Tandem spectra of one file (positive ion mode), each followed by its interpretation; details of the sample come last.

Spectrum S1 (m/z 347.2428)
55.0545  190 = C4H7+
67.0543  521 = C5H7+
69.0699  224 = C5H9+
79.0542  180 = C6H7+
81.0698  477 = C6H9+
83.0854  155 = C6H11+
91.0541  192 = C7H7+
93.0699  340 = C7H9+
95.0855  447 = C7H11+
97.0647  124 = C6H9O+
105.0698  199 = C8H9+
107.0854  170 = C8H11+
109.1012  209 = C8H13+
119.0852  143 = C9H11+
121.1010  224 = C9H13+
131.0855  199 = C10H11+
133.1010  165 = C10H13+
135.1168  97 = C10H15+
145.1012  139 = C11H13+
147.1166  116 = C11H15+
149.0964  91 = C10H13O+ (C8H22O5 lost)
153.0911  98 = C9H13O2+ (C9H22O4 lost)
159.1170  101 = C12H15+ (C6H20O6 lost)
173.1165  115 = C9H17O3+ (C9H18O3 lost)
257.1901  101 = C18H25O+ (H10O5 lost)
275.2003  638 = C18H27O2+ (H8O4 lost)
293.2109  999 = C18H29O3+ (3 H2O lost)
311.2207  190 = C18H31O4+ (2 H2O lost)
Interpretation: C18H35O6+; most likely C18H34O6 as [M+H]+. No structure assigned. RT 327 s.
Candidates for C18H34O6 [M+H]+, with the chance of each: Phloionic acid, O=C(O)CCCCCCCC(O)C(O)CCCCCCCC(=O)O: 30%; other: 70%

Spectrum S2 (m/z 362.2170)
55.0545  458 = C4H7+
61.0108  256
67.0543  402 = C5H7+
69.0698  389 = C5H9+
79.0542  454 = C6H7+
81.0698  693 = C6H9+
83.0854  467 = C6H11+
91.0539  361 = C7H7+
93.0697  637 = C7H9+
95.0855  527 = C7H11+
97.0646  310 = C6H9O+
97.1012  399 = C7H13+
105.0698  289 = C8H9+
107.0853  427 = C8H11+
109.1010  345 = C8H13+
119.0853  279 = C9H11+
121.1011  492 = C9H13+
123.0802  288 = C8H11O+
125.0962  241 = C8H13O+
133.1013  438 = C10H13+
249.1852  554 = C16H25O2+ (CH7NO5 lost)
257.1564  303
273.1855  305
285.2069  335 = C16H29O4+ (CH3NO3 lost)
291.1950  600
299.1681  279
309.2050  447
345.2082  999
Interpretation: Ion formula probably C17H32NO7+. This spectrum alone may not be enough to confirm it. RT 328 s.

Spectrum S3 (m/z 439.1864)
55.0545  63 = C4H7+
79.0541  167 = C6H7+
81.0699  89 = C6H9+
91.0540  62 = C7H7+
93.0698  95 = C7H9+
95.0491  59 = C6H7O+
95.0854  90 = C7H11+
105.0699  95 = C8H9+
107.0491  607 = C7H7O+
107.0856  81 = C8H11+
109.0649  63 = C7H9O+
109.1010  75 = C8H13+
121.1007  68 = C9H13+
126.0217  92
133.1009  65 = C10H13+
146.0270  71
185.1078  57 = C12H13N2+
199.1226  108 = C13H15N2+
200.0944  159 = C12H12N2O+•
213.1017  204 = C13H13N2O+
227.1175  153 = C14H15N2O+
255.1122  263 = C15H15N2O2+ (C9H12O4 lost)
273.1227  716 = C15H17N2O3+ (C9H10O3 lost)
314.1352  60
315.1338  74 = C17H19N2O4+ (C7H8O2 lost)
333.1432  527 = C17H21N2O5+ (C7H6O lost)
379.1622  257
439.1845  999 = C24H27N2O6+ precursor
Interpretation: Ion formula probably C24H27N2O6+. RT 329 s.

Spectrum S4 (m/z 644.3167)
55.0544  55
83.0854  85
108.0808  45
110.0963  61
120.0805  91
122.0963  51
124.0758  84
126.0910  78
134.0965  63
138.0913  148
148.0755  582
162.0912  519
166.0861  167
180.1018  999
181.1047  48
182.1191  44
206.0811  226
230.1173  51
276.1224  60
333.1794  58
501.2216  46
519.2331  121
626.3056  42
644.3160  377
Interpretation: Fragments with one fitting formula: 138.0913 C8H12NO+, 134.0965 C9H12N+, 124.0758 C7H10NO+, 122.0963 C8H12N+, 120.0805 C8H10N+, 110.0963 C7H12N+, 83.0854 C6H11+, 55.0544 C4H7+. Formula candidates: C33H46N3O10+, score 0.12. RT 331 s.

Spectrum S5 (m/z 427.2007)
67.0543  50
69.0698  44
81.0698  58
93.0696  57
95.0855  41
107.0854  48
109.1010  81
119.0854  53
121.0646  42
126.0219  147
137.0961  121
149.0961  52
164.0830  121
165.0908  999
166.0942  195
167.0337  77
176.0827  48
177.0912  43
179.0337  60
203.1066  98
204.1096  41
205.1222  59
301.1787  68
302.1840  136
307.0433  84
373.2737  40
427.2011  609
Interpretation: Fragments with one fitting formula: 149.0961 C10H13O+, 137.0961 C9H13O+, 119.0854 C9H11+, 109.1010 C8H13+, 93.0696 C7H9+, 81.0698 C6H9+, 67.0543 C5H7+. RT 335 s.

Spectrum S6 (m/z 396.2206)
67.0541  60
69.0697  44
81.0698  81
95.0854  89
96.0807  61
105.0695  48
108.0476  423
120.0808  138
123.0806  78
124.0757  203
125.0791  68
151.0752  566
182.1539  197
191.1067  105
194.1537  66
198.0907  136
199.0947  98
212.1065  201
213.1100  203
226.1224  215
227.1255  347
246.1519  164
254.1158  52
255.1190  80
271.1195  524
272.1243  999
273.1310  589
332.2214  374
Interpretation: Fragments with one fitting formula: 124.0757 C7H10NO+, 123.0806 C8H11O+, 120.0808 C8H10N+, 96.0807 C6H10N+, 95.0854 C7H11+, 81.0698 C6H9+, 67.0541 C5H7+. RT 335 s.

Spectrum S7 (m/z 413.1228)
55.0544  85 = C4H7+
67.0543  145 = C5H7+
79.0541  100 = C6H7+
81.0698  145 = C6H9+
95.0854  139 = C7H11+
97.0284  312 = C5H5O2+
107.0491  999 = C7H7O+
107.0856  91 = C8H11+
108.0808  120
119.0854  90 = C9H11+
121.0285  219 = C7H5O2+
123.0806  96 = C8H11O+
125.0233  519 = C6H5O3+
141.0544  121 = C7H9O3+
150.0915  144
151.0753  287 = C9H11O2+
168.1015  211
177.0546  89 = C10H9O3+
183.0654  300 = C9H11O4+
191.1062  91 = C12H15O2+
195.0650  111 = C10H11O4+
265.0702  118 = C13H13O6+ (C9H8O2 lost)
288.1239  94
289.1062  170 = C16H17O5+ (C6H4O3 lost)
293.1855  136
301.1067  130 = C17H17O5+ (C5H4O3 lost)
377.1951  146
413.1223  689 = C22H21O8+ precursor
Interpretation: C22H21O8+; most likely C22H20O8 as [M+H]+. No structure assigned. RT 337 s.

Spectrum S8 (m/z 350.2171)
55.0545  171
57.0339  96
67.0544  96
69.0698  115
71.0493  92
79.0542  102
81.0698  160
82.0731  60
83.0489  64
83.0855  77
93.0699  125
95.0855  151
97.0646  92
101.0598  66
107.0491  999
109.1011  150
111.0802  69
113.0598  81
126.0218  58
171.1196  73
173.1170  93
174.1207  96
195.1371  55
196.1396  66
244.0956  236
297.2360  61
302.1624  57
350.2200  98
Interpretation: Formula candidates: C16H32NO7+, score 0.61. If right, neutral C16H28O7, [M+NH4]+. Assuming C16H32NO7+: fragment formulas: 173.1170 C9H17O3+, 113.0598 C6H9O2+, 111.0802 C7H11O+, 109.1011 C8H13+, 107.0491 C7H7O+, 101.0598 C5H9O2+, 97.0646 C6H9O+, 95.0855 C7H11+, 93.0699 C7H9+, 83.0855 C6H11+, 83.0489 C5H7O+, 81.0698 C6H9+, 79.0542 C6H7+, 71.0493 C4H7O+, 69.0698 C5H9+, 67.0544 C5H7+, 57.0339 C3H5O+, 55.0545 C4H7+. RT 340 s.

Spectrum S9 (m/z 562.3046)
67.0543  112 = C5H7+
79.0542  97 = C6H7+
81.0698  190 = C6H9+
91.0541  99 = C7H7+
93.0697  121 = C7H9+
95.0856  259 = C7H11+
97.0651  77 = C6H9O+
105.0698  181 = C8H9+
107.0488  74 = C7H7O+
107.0854  122 = C8H11+
109.1012  73 = C8H13+
119.0856  95 = C9H11+
121.1012  115 = C9H13+
123.0807  97 = C8H11O+
131.0859  118 = C10H11+
133.1009  111 = C10H13+
143.0855  91 = C11H11+
145.1009  126 = C11H13+
157.1010  142 = C12H13+
159.1169  162 = C12H15+
169.1008  86 = C13H13+
185.1322  61 = C14H17+
197.1315  60 = C15H17+
199.1471  73 = C15H19+
393.2793  127
411.2872  267
429.2990  996
482.3470  999 = C27H48NO6+ (SO3 lost)
Interpretation: Ion formula probably C27H48NO9S+. RT 341 s.

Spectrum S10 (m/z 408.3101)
55.0545  63 = C4H7+
67.0542  92 = C5H7+
69.0699  48 = C5H9+
79.0541  67 = C6H7+
81.0698  205 = C6H9+
91.0543  76 = C7H7+
93.0698  126 = C7H9+
95.0856  173 = C7H11+
105.0699  149 = C8H9+
107.0855  146 = C8H11+
109.1011  68 = C8H13+
119.0856  115 = C9H11+
121.1012  71 = C9H13+
131.0862  79 = C10H11+
133.1010  101 = C10H13+
135.1169  56 = C10H15+
145.1012  134 = C11H13+
147.1171  80 = C11H15+
157.1010  80 = C12H13+
159.1169  115 = C12H15+
171.1172  58 = C13H15+
199.1486  72 = C15H19+
213.1644  116 = C16H21+ (C8H21NO4 lost)
227.1794  62
280.2341  52
337.2523  67 = C24H33O+ (H9NO3 lost)
355.2626  999 = C24H35O2+ (2 H2O + NH3 lost)
373.2731  580 = C24H37O3+ (H2O + NH3 lost)
Interpretation: [M+NH4]+ of C24H38O4; a weak lead is 7alpha-hydroxy-3-oxo-5beta-cholan-24-oate, CC(CCC(=O)O)C1CCC2C3C(O)CC4CC(=O)CCC4(C)C3CCC12C or something close to it. RT 344 s.
Candidates for C24H38O4 [M+NH4]+, with the chance of each: Apocholic acid, CC(CCC(=O)O)C1CCC2=C3CCC4CC(O)CCC4(C)C3CC(O)C21C: 30%; 7alpha-hydroxy-3-oxo-5beta-cholan-24-oate, CC(CCC(=O)O)C1CCC2C3C(O)CC4CC(=O)CCC4(C)C3CCC12C: 12%; other: 58%

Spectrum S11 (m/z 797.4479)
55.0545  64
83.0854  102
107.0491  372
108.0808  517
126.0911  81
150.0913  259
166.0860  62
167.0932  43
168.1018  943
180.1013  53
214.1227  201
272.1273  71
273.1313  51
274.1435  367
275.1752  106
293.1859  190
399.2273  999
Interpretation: The ion at 399.2273 would be the monomer if this is a proton-bound dimer. Fragments with one fitting formula: 150.0913 C9H12NO+, 126.0911 C7H12NO+, 108.0808 C7H10N+, 107.0491 C7H7O+, 83.0854 C6H11+, 55.0545 C4H7+. RT 346 s.

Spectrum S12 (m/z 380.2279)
55.0182  121 = C3H3O+
55.0545  201 = C4H7+
57.0337  157 = C3H5O+
59.0494  135 = C3H7O+
67.0543  120 = C5H7+
69.0700  133 = C5H9+
71.0491  97 = C4H7O+
79.0542  95 = C6H7+
85.0649  91 = C5H9O+
93.0697  81 = C7H9+
95.0855  138 = C7H11+
97.0648  480 = C6H9O+
99.0439  314 = C5H7O2+
101.0596  205 = C5H9O2+
107.0492  221 = C7H7O+
108.0525  160
111.0804  155 = C7H11O+
113.0598  234 = C6H9O2+
115.0755  80 = C6H11O2+
123.0804  214 = C8H11O+
153.0185  162 = C7H5O4+
165.0183  999 = C8H5O4+
166.0215  664
183.0287  256 = C8H7O5+ (C9H27NO3 lost)
184.0318  147
274.0787  194
285.0758  152
286.0790  361
Interpretation: Ion formula probably C17H34NO8+. RT 350 s.

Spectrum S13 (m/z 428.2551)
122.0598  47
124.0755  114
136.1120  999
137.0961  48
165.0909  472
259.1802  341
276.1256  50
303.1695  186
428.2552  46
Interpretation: Formula candidates: C24H34N3O4+, score 0.52. If right, neutral C24H33N3O4, [M+H]+. Assuming C24H34N3O4+: peaks explained: 303.1695 C17H23N2O3+, 259.1802 C16H23N2O+, 165.0909 C10H13O2+, 137.0961 C9H13O+, 136.1120 C9H14N+, 124.0755 C7H10NO+, 122.0598 C7H8NO+. RT 351 s.

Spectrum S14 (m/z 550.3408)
67.0543  146 = C5H7+
81.0698  276 = C6H9+
83.0855  97 = C6H11+
93.0699  200 = C7H9+
95.0855  280 = C7H11+
105.0699  214 = C8H9+
107.0856  249 = C8H11+
109.1012  338 = C8H13+
119.0855  166 = C9H11+
121.1014  180 = C9H13+
131.0855  147 = C10H11+
133.1010  141 = C10H13+
143.0855  110 = C11H11+
145.1011  242 = C11H13+
147.1170  138 = C11H15+
157.1011  99 = C12H13+
159.1166  242 = C12H15+
161.1324  120 = C12H17+
171.1169  119 = C13H15+
173.1329  141 = C13H17+
199.1482  107 = C15H19+
213.1635  123 = C16H21+
227.1792  126 = C17H23+
253.1950  111 = C19H25+
363.3036  117
381.3147  999
399.3252  967
417.3360  763
Interpretation: The ion is C27H52NO8S+. RT 364 s.

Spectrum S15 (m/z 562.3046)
55.0544  96 = C4H7+
67.0543  148 = C5H7+
79.0541  148 = C6H7+
81.0699  225 = C6H9+
91.0542  165 = C7H7+
93.0698  182 = C7H9+
95.0853  267 = C7H11+
97.0651  79 = C6H9O+
105.0699  195 = C8H9+
107.0855  203 = C8H11+
109.1011  113 = C8H13+
119.0854  179 = C9H11+
121.1012  131 = C9H13+
131.0853  122 = C10H11+
133.1009  151 = C10H13+
135.1169  100 = C10H15+
145.1009  174 = C11H13+
147.1170  105 = C11H15+
157.1011  115 = C12H13+
159.1166  181 = C12H15+
171.1163  109 = C13H15+
173.1321  104 = C13H17+
199.1477  98 = C15H19+
213.1640  97 = C16H21+
253.1947  151 = C19H25+
411.2879  853
429.2988  999
482.3471  243 = C27H48NO6+ (SO3 lost)
Interpretation: Ion formula probably C27H48NO9S+. RT 367 s.

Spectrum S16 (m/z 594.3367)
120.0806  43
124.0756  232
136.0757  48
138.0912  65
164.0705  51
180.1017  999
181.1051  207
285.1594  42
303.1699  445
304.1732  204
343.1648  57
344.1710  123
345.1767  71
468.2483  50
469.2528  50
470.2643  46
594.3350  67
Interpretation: Ion formula probably C33H45N4O6+. The selected precursor is its M+1 isotope peak. RT 371 s.

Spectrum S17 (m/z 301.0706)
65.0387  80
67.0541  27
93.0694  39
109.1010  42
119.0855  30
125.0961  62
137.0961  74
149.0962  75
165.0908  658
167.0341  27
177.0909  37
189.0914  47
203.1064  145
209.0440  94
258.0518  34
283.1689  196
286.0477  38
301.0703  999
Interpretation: Ion formula probably C16H13O6+. RT 374 s.

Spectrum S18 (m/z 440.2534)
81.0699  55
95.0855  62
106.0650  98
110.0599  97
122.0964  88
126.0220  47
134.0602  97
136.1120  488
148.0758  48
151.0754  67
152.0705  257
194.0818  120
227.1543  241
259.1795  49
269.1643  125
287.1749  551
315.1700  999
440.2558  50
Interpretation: Fragments with one fitting formula: 152.0705 C8H10NO2+, 136.1120 C9H14N+, 122.0964 C8H12N+, 110.0599 C6H8NO+, 106.0650 C7H8N+, 95.0855 C7H11+, 81.0699 C6H9+. RT 377 s.

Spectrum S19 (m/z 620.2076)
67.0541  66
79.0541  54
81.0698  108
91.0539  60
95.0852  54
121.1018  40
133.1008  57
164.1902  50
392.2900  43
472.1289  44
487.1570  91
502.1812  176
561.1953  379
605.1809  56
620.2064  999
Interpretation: Fragments with one fitting formula: 133.1008 C10H13+, 121.1018 C9H13+, 95.0852 C7H11+, 91.0539 C7H7+, 81.0698 C6H9+, 79.0541 C6H7+, 67.0541 C5H7+. Formula candidates: C40H30NO6+, score 0.13. RT 386 s.

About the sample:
Species: Mus musculus
Acquired on: Q Exactive
Study: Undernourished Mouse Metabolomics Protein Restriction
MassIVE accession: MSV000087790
